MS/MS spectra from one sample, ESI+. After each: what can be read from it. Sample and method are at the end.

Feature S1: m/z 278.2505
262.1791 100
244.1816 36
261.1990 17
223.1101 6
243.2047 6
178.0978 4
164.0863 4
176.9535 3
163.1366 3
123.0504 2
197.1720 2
The ion is C18H32NO+. A better scan would help confirm this. Much of the strong signal is not assigned to this ion. Eluted at 10.7 min.

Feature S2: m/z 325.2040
237.1141 100 C13H17O4+ (C5H12O lost)
209.1190 86 C12H17O3+ (C6H12O2 lost)
269.1406 10 C14H21O5+ (C4H8 lost)
293.1772 9 C17H25O4+ (CH4O lost)
265.1820 9 C16H25O3+ (C2H4O2 lost)
181.0510 5 C9H9O4+ (C9H20O lost)
251.1300 4 C14H19O4+ (C4H10O lost)
153.0561 3
115.0399 3
191.0872 2
261.0935 2
219.1033 2
Likely formula C18H28O5 ([M+H]+, ion C18H29O5+). Estimated probability 0.83. Eluted at 10.7 min.

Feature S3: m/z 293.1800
237.1143 100 C13H17O4+ (C4H8 lost)
209.1192 19 C12H17O3+ (C5H8O lost)
293.1772 13 precursor
181.0510 10 C9H9O4+ (C8H16 lost)
265.1823 8 C16H25O3+ (CO lost)
219.1036 2
Best ion formula, uncertain: C17H25O4+. Estimated probability 0.77. Eluted at 10.8 min.

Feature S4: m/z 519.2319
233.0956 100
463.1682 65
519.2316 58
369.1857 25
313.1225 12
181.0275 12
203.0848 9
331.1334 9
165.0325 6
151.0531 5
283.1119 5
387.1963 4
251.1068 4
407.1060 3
Mass differences fit C4H8 to 463.1682. Formula candidates: C24H41O8P2+ 0.36. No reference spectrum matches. Eluted at 11.2 min.

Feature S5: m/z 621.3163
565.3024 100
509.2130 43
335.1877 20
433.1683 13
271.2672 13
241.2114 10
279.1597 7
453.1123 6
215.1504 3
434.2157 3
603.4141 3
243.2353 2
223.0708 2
The ion is C33H51O7P2+. A better scan would help confirm this. Much of the strong signal is not assigned to this ion. Eluted at 11.3 min.

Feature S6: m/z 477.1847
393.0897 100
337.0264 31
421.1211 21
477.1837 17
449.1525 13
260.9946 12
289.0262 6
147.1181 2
Mass differences fit C2H4 to 449.1525, C4H8 to 421.1211. Formula candidates: C21H35O8P2+ 0.39; C22H29N4O6S+ 0.13. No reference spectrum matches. Eluted at 11.4 min.

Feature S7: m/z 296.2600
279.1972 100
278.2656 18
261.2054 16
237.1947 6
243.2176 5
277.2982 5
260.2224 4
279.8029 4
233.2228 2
Best ion formula, uncertain: C18H34NO2+. A better scan would help confirm this. Much of the strong signal is not assigned to this ion. Eluted at 11.4 min.

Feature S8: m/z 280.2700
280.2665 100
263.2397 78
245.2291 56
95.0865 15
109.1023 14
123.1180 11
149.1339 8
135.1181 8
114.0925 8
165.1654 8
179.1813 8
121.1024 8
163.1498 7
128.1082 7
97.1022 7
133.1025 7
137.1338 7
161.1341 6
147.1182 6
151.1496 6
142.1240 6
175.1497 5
Formula: undetermined. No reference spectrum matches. Eluted at 11.7 min.

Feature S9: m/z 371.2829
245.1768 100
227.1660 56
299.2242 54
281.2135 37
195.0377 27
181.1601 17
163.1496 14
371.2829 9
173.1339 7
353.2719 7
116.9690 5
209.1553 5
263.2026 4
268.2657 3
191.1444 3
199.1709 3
Formula candidates: C21H39O5+ 0.89. The first would be C21H38O5 as [M+H]+. If C21H39O5+: main product ions: 353.2719 C21H37O4+, 299.2242 C17H31O4+, 281.2135 C17H29O3+, 245.1768 C13H25O4+, 227.1660 C13H23O3+, 209.1553 C13H21O2+, 181.1601 C12H21O+, 173.1339 C13H17+, 163.1496 C12H19+. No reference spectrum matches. Eluted at 11.8 min.

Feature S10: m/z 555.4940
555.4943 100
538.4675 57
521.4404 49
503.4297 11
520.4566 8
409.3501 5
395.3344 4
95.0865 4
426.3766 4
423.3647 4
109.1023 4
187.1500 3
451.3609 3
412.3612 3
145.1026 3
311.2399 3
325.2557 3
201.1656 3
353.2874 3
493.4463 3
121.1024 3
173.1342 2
Mass differences fit NH3 to 538.4675, H2O + NH3 to 520.4566. Formula candidates: C36H63N2O2+ 0.88. The first would be C36H62N2O2 as [M+H]+. If C36H63N2O2+: fragments: 538.4675 C36H60NO2+, 520.4566 C36H58NO+, 493.4463 C35H57O+, 426.3766 C29H48NO+, 423.3647 C30H47O+, 412.3612 C28H46NO+, 409.3501 C29H45O+, 395.3344 C28H43O+, 353.2874 C25H37O+, 325.2557 C23H33O+, 311.2399 C22H31O+, 201.1656 C15H21+, 187.1500 C14H19+, 173.1342 C13H17+, 145.1026 C11H13+, 121.1024 C9H13+, 109.1023 C8H13+, 95.0865 C7H11+. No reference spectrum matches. Eluted at 11.9 min.

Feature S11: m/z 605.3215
335.1667 100 C22H23O3+
549.2490 75
271.1476 46 C14H24O3P+
279.0764 44
493.1500 25
297.0630 15
241.0674 11
215.0562 10
222.9910 10
353.2324 7
243.2355 5
437.1793 5
159.0437 5
587.5613 4
343.0673 4
213.1278 3
399.1584 3
588.4282 3
277.1659 2
271.7647 2
281.1713 2
[M+H]+ of C33H50O6P2, probably Bis (2,4-di-tert-butylphenyl) pentaerythritol diphosphite, CC(C)(C)c1ccc(OP2OCC3(CO2)COP(Oc2ccc(C(C)(C)C)cc2C(C)(C)C)OC3)c(C(C)(C)C)c1. A better scan would help confirm this. Estimated probability 0.73. Eluted at 12.0 min.
Structure candidates for C33H50O6P2 [M+H]+, most likely first: Bis (2,4-di-tert-butylphenyl) pentaerythritol diphosphite, CC(C)(C)c1ccc(OP2OCC3(CO2)COP(Oc2ccc(C(C)(C)C)cc2C(C)(C)C)OC3)c(C(C)(C)C)c1 73%; not listed 27%

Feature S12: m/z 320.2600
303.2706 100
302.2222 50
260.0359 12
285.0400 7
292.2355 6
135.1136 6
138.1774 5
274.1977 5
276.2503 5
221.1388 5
Best ion formula, uncertain: C20H34NO2+. A better scan would help confirm this. Eluted at 12.1 min.

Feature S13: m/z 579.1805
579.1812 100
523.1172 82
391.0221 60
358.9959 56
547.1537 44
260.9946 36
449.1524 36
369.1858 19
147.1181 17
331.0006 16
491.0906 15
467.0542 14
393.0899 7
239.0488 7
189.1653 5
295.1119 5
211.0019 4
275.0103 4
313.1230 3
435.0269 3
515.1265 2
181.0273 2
Mass differences fit CH4O to 547.1537, C4H8 to 523.1172. Low-mass fragments fit 147.1181 C11H15+. Formula candidates: C24H37O12P2+ 0.14; C29H33NaO9P+ 0.13. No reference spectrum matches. Eluted at 12.1 min.

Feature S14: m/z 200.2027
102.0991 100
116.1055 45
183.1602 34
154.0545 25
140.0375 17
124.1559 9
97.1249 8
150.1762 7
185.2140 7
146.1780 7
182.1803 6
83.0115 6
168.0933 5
Best ion formula, uncertain: C12H26NO+. Much of the strong signal is not assigned to this ion. Eluted at 12.2 min.

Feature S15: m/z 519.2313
395.1048 100 C15H25O8P2+ (C9H16 lost)
451.1681 44 C19H33O8P2+ (C5H8 lost)
165.0324 36 C5H10O4P+
339.0420 18 C11H17O8P2+ (C13H24 lost)
233.0957 4 C10H18O4P+
353.1904 4 C19H30O4P+ (C5H11O4P lost)
231.0799 4
175.0166 3
297.1265 3
463.1676 3
519.2311 2 precursor
Best ion formula, uncertain: C24H41O8P2+. Estimated probability 0.56. Eluted at 12.5 min.
Structure candidates for C24H40O8P2 [M+H]+, most likely first: CC1(C)COP(=O)(Oc2cc(C(C)(C)C)c(OP3(=O)OCC(C)(C)CO3)cc2C(C)(C)C)OC1 (in silico) 15%; not listed 85%

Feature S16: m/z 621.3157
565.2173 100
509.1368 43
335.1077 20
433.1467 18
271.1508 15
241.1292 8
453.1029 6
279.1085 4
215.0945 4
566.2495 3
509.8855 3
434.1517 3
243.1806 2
The ion is C33H51O7P2+. A better scan would help confirm this. Much of the strong signal is not assigned to this ion. Eluted at 12.5 min.

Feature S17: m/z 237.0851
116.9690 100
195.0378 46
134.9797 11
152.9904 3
Likely calcium adduct ion: CaC8H21O3S+. Estimated probability 0.93. Eluted at 12.7 min.

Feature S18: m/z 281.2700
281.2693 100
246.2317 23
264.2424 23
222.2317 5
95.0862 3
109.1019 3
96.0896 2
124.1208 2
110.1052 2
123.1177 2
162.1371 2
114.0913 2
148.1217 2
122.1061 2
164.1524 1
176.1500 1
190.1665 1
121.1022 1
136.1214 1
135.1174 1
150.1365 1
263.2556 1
Best ion formula, uncertain: C18H34NO+. What was isolated is the M+1 isotope of that ion. Eluted at 12.8 min.

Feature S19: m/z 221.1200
221.1196 100 precursor
165.0563 32 C9H9O3+ (C4H8 lost)
179.1084 20 C11H15O2+ (C2H2O lost)
203.1088 2 C13H15O2+ (H2O lost)
193.1242 2 C12H17O2+ (CO lost)
137.0611 1
Likely formula C13H16O3 ([M+H]+, ion C13H17O3+). Estimated probability 0.80. Eluted at 12.8 min.

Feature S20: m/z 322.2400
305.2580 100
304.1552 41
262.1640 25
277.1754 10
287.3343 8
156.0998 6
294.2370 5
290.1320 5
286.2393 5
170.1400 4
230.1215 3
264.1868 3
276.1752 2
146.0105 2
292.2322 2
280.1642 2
Best ion formula, uncertain: C19H32NO3+. Much of the strong signal is not assigned to this ion. Eluted at 12.9 min.

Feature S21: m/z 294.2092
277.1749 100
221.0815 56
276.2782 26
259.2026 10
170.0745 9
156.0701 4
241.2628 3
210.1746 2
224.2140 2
The ion is C17H28NO3+. A better scan would help confirm this. Much of the strong signal is not assigned to this ion. Eluted at 12.9 min.

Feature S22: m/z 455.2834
455.2815 100 precursor
409.2767 78 C27H37O3+ (CH2O2 lost)
391.2663 40 C27H35O2+ (CH2O2 + H2O lost)
437.2719 34 C28H37O4+ (H2O lost)
427.2878 23 C27H39O4+ (CO lost)
419.2612 21 C28H35O3+ (2 H2O lost)
158.0124 7
189.1656 6 C14H21+
201.1285 5 C14H17O+
349.2157 5
121.1026 5 C9H13+
367.2579 5
95.0863 5 C7H11+
139.0755 4
201.1648 4 C15H21+
175.1486 4
365.2868 4 C26H37O+ (C2H2O4 lost)
363.2701 4 C26H35O+ (C2H4O4 lost)
147.1186 4 C11H15+
261.1452 3
368.2376 3
183.1034 3 C10H15O3+
Best ion formula, uncertain: C28H39O5+. Estimated probability 0.76. Eluted at 12.9 min.

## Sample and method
Species: Mus musculus
Instrument: LTQ Orbitrap Velos
Preparation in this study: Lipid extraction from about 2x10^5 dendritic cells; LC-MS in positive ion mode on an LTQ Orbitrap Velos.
Material: dendritic cells
Treatment: untreated
Time: 0 h
Method: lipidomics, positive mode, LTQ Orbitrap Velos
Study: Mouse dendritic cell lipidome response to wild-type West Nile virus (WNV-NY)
Keywords: omics, proteomics, West Nile virus
